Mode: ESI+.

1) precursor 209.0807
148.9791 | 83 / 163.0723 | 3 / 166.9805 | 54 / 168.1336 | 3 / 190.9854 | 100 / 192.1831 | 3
Reads as inorganic or metal-containing ion. It comes off at 4987 s.

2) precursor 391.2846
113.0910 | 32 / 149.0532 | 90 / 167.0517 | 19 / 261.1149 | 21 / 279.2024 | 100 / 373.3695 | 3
Ion formula probably C24H39O4+. Some main peaks are unassigned, so the spectrum may be mixed. It comes off at 4987 s.

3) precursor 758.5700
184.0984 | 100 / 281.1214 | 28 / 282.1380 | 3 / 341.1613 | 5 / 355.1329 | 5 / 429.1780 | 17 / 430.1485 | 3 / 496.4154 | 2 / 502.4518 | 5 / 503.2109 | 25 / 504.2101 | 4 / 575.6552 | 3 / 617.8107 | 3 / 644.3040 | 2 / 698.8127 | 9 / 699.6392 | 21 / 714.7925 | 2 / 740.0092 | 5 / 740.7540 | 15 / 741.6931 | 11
Ion formula probably C42H81NO8P+. It comes off at 4869 s.

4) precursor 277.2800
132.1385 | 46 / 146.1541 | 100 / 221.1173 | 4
No confident match or formula. It comes off at 5022 s.

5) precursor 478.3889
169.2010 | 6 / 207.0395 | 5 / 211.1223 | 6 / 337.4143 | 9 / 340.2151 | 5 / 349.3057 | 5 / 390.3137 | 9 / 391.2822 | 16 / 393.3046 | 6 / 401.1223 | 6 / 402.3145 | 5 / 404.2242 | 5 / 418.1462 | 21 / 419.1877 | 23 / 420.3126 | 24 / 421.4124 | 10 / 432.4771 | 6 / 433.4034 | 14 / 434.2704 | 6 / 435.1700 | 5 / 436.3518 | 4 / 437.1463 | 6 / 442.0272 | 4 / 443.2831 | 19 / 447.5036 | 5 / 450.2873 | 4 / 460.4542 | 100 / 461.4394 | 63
Ion formula probably C29H52NO4+. It comes off at 4865 s.

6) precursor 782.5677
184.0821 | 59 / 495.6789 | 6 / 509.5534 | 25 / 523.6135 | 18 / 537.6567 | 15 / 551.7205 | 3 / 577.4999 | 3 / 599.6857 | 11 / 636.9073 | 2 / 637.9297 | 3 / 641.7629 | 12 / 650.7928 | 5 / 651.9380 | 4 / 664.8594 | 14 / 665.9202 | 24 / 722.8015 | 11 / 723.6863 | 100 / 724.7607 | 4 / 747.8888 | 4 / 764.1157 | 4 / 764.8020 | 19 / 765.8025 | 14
Ion formula probably C44H81NO8P+. Some main peaks are unassigned, so the spectrum may be mixed. It comes off at 4849 s.

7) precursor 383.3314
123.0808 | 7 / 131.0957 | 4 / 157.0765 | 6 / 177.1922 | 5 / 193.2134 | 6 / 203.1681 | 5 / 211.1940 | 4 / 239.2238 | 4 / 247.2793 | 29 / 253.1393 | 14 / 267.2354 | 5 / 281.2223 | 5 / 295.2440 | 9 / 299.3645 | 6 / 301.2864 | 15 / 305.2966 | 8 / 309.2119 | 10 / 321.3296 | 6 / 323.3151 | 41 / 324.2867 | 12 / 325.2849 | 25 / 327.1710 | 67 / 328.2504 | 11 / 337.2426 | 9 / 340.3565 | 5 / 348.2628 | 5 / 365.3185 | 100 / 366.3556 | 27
Ion formula probably C27H43O+. It comes off at 4985 s.

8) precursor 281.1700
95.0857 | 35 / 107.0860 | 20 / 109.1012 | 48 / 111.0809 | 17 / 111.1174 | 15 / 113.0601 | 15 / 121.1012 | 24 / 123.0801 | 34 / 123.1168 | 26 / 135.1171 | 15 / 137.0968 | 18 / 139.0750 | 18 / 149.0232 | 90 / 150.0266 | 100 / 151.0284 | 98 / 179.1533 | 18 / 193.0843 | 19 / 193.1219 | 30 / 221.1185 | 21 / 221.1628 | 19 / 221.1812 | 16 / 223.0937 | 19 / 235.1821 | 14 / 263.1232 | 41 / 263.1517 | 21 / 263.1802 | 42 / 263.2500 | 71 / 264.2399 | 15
Low-mass fragments fit 137.0968 C9H13O+, 135.1171 C10H15+, 123.1168 C9H15+, 121.1012 C9H13+, 111.1174 C8H15+, 109.1012 C8H13+, 107.0860 C8H11+, 95.0857 C7H11+. It comes off at 5009 s.

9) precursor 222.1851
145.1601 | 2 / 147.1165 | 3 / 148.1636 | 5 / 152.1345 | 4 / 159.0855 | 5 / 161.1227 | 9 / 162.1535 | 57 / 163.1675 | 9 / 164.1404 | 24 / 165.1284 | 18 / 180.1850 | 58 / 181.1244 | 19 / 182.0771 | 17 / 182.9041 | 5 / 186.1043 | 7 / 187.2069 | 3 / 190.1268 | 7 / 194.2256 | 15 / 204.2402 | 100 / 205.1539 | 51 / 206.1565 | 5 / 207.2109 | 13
Ion formula probably C14H24NO+. Some main peaks are unassigned, so the spectrum may be mixed. It comes off at 4878 s.

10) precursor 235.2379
118.1227 | 100 "C6H16NO+" / 132.1383 | 6 "C7H18NO+"
Ion formula C12H31N2O2+; adduct and structure open. A better scan would help confirm this. It comes off at 4922 s.

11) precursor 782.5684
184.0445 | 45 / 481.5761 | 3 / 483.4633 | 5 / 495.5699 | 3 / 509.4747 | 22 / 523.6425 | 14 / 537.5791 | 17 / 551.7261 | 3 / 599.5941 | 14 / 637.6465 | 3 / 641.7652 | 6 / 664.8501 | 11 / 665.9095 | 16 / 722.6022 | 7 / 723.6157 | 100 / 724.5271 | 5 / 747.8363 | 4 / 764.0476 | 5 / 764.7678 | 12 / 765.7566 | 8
Ion formula probably C44H81NO8P+. It comes off at 4944 s.

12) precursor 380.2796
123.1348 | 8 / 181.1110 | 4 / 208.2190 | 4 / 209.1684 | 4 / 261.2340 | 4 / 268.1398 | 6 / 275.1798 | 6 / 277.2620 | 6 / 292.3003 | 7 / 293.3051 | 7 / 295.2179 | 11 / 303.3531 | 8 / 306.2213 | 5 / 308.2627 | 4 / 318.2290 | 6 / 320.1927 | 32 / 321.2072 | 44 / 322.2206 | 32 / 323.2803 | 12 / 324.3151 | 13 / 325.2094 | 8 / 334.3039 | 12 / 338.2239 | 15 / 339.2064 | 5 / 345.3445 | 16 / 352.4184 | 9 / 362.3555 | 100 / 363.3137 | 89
Ion formula probably C22H38NO4+. Some main peaks are unassigned, so the spectrum may be mixed. It comes off at 4954 s.

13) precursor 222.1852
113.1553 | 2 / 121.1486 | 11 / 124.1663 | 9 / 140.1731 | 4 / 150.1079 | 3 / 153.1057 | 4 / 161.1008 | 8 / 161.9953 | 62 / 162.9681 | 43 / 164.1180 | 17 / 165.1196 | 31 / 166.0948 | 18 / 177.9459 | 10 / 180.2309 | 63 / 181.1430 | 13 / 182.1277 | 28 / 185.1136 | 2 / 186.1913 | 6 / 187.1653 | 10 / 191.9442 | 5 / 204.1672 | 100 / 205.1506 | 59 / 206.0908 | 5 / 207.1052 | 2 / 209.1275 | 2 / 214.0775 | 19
Ion formula probably C14H24NO+. Some main peaks are unassigned, so the spectrum may be mixed. It comes off at 4966 s.

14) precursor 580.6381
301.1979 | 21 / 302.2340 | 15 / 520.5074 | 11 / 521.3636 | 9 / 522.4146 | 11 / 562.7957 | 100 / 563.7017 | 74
Ion formula probably C39H82NO+. It comes off at 4980 s.

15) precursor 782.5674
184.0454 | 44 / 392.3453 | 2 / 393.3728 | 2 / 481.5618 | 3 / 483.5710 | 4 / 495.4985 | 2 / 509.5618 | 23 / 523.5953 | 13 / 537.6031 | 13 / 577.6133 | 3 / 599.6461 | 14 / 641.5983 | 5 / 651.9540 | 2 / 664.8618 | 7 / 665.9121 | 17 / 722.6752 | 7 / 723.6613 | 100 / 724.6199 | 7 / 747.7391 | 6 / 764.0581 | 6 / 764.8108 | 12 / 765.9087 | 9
Ion formula probably C44H81NO8P+. It comes off at 5032 s.

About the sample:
Organism or sample type: Mus musculus; MERS coronavirus
MS platform: LTQ Orbitrap Velos
Study design: Lipidomics of lungs from hDPP4 transgenic mice infected with mouse-adapted icMERS-CoV at two doses, compared with mock-infected controls, sampled on days 2, 4 and 7. The study is part of a multi-omics compendium of host responses to viral infection.
Preparation in this study: MPLEx chloroform/methanol extraction of lung homogenate; lipid (organic) phase analysed by LC-MS/MS on an LTQ Orbitrap Velos, positive mode, HSS T3 column.
Run details: material: lung; strain: C57BL/6J-hDPP4; treatment: icMERS-CoV MA1 infection, 5x10^6 pfu; dose: 5x10^6 pfu; time: day 7; method: lipidomics LC-MS/MS positive mode, LTQ Orbitrap Velos, HSS T3
Dataset: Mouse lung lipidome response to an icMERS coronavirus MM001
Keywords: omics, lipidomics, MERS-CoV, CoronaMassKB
